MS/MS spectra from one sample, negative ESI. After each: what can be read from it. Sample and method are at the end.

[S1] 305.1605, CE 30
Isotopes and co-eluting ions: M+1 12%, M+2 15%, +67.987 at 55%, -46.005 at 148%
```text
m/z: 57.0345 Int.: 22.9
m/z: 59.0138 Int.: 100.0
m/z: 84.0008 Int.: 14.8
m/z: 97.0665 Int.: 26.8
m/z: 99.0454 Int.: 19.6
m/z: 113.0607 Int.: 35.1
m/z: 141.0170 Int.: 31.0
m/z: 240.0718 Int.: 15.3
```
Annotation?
Ion formula probably C14H25O7-. This scan alone may not settle the call. Confidence 0.82. It comes off at 666 s.
Peaks: 113.0607 C6H9O2-; 99.0454 C5H7O2-; 97.0665 C6H9O-; 59.0138 C2H3O2-; 57.0345 C3H5O-

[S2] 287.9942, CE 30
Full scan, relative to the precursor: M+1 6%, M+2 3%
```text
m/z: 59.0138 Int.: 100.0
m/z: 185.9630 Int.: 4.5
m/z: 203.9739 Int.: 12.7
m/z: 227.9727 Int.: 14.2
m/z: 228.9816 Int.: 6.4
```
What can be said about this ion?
Losses from the precursor: C2H4O2 to 227.9727. Candidate ion formulas, none certain: C8H8N3O5P2-, score 0.44; C6H11NO8PS-, score 0.16. It comes off at 667 s.

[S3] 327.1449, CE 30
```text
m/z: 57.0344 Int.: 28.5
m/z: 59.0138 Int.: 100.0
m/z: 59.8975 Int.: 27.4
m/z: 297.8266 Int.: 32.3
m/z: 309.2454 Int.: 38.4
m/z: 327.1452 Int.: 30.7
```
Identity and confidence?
Ion formula probably C16H23O7-. Confidence 0.54. The spectrum may be mixed. It comes off at 668 s.
Peaks: 327.1452 C16H23O7- precursor; 59.0138 C2H3O2-; 57.0344 C3H5O-

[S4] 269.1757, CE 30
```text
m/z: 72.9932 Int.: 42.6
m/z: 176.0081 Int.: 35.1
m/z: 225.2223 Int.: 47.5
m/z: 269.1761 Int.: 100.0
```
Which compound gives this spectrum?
Ion formula probably C15H25O4-. The spectrum may be mixed. It comes off at 667 s.

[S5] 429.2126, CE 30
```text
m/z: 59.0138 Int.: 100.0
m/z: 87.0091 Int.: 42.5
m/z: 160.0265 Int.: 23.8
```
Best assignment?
Ion formula probably C21H33O9-. This scan alone may not settle the call. Confidence 0.71. The spectrum may be mixed. It comes off at 667 s.
Peaks: 87.0091 C3H3O3-; 59.0138 C2H3O2-

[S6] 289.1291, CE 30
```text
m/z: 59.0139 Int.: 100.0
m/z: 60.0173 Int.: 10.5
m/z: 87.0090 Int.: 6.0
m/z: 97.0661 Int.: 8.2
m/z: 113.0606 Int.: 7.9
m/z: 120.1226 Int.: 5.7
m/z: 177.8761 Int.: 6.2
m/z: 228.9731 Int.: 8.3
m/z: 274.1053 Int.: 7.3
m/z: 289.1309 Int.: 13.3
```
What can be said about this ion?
Ion formula probably C13H21O7-. Confidence 0.80. The spectrum may be mixed. It comes off at 668 s.
Peaks: 289.1309 C13H21O7- precursor; 113.0606 C6H9O2-; 97.0661 C6H9O-; 87.0090 C3H3O3-; 59.0139 C2H3O2-

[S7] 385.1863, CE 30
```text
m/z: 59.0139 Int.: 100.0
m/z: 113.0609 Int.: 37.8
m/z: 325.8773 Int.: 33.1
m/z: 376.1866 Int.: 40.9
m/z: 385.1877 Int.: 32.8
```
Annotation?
Ion formula probably C19H29O8-. Confidence 0.87. The spectrum may be mixed. It comes off at 667 s.
Peaks: 385.1877 C19H29O8- precursor; 113.0609 C6H9O2-; 59.0139 C2H3O2-

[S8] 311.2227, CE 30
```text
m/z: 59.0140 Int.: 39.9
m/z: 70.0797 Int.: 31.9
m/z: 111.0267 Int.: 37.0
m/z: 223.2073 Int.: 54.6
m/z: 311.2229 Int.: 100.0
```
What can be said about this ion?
Ion formula probably C18H31O4-. Confidence 0.64. The spectrum may be mixed. It comes off at 665 s.
Peaks: 311.2229 C18H31O4- precursor; 223.2073 C15H27O- (loss of C3H4O3); 59.0140 C2H3O2-

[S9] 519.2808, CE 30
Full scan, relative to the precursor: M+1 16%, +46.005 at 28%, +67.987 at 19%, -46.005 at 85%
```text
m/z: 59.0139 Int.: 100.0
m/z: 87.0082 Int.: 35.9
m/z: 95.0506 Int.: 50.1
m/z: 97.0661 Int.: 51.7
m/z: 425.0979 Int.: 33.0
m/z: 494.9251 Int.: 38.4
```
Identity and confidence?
Ion formula probably C25H43O11-. This scan alone may not settle the call. Confidence 0.79. It comes off at 667 s.
Peaks: 97.0661 C6H9O-; 95.0506 C6H7O-; 87.0082 C3H3O3-; 59.0139 C2H3O2-

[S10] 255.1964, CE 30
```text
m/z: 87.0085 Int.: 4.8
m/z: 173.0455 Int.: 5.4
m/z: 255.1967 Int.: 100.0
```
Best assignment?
Ion formula probably C15H27O3-. The spectrum may be mixed. It comes off at 666 s.

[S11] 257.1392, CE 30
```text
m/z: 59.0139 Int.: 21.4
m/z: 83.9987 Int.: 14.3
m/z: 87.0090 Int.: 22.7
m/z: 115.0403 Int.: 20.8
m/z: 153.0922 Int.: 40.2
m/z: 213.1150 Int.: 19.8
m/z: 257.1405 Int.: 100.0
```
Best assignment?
Ion formula probably C13H21O5-. Confidence 0.65. The spectrum may be mixed. It comes off at 668 s.
Peaks: 257.1405 C13H21O5- precursor; 153.0922 C9H13O2-; 115.0403 C5H7O3-; 87.0090 C3H3O3-; 59.0139 C2H3O2-
Structure candidates for C13H22O5 [M-H]-, most likely first: CC1C(O)CC(O)C1C=CC(O)CCCC(=O)O: 0.10; something else: 0.90

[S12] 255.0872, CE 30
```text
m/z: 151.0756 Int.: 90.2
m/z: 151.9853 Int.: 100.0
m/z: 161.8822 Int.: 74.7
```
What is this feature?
Composition C12H15O6-; not identified further. This scan alone may not settle the call. The spectrum may be mixed. It comes off at 668 s.

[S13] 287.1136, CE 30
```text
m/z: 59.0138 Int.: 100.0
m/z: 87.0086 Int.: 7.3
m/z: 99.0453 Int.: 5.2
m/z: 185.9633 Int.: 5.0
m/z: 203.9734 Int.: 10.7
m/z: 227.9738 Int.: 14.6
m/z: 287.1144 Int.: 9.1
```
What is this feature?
Ion formula probably C13H19O7-. Confidence 0.56. The spectrum may be mixed. It comes off at 666 s.
Peaks: 287.1144 C13H19O7- precursor; 99.0453 C5H7O2-; 87.0086 C3H3O3-; 59.0138 C2H3O2-

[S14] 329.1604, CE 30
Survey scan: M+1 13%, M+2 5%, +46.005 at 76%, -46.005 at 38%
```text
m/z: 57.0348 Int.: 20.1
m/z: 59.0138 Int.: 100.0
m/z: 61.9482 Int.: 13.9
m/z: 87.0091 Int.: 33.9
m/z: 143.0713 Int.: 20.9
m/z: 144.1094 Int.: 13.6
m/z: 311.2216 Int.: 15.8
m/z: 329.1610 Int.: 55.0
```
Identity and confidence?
Ion formula probably C16H25O7-. This scan alone may not settle the call. Confidence 0.89. It comes off at 668 s.
Peaks: 329.1610 C16H25O7- precursor; 143.0713 C7H11O3-; 87.0091 C3H3O3-; 59.0138 C2H3O2-; 57.0348 C3H5O-

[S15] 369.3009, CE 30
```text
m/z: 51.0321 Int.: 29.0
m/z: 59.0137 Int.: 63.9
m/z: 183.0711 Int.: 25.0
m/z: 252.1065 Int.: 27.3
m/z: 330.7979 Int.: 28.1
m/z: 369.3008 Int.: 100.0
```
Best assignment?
Composition C22H41O4-; not identified further. The spectrum may be mixed. It comes off at 667 s.

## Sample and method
Organism: Caenorhabditis elegans
MS platform: Thermo Orbitrap ID-X Tribrid
Study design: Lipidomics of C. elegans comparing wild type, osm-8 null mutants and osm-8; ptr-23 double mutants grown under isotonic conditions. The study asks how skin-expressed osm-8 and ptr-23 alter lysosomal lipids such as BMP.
Time: day 1 adult
Genotype: osm-8(dr170) mutant
Method: negative mode lipidomics, C18
Medium: NGM plates with OP50, 51 mM NaCl
Material: whole worms (day 1 adults)
Data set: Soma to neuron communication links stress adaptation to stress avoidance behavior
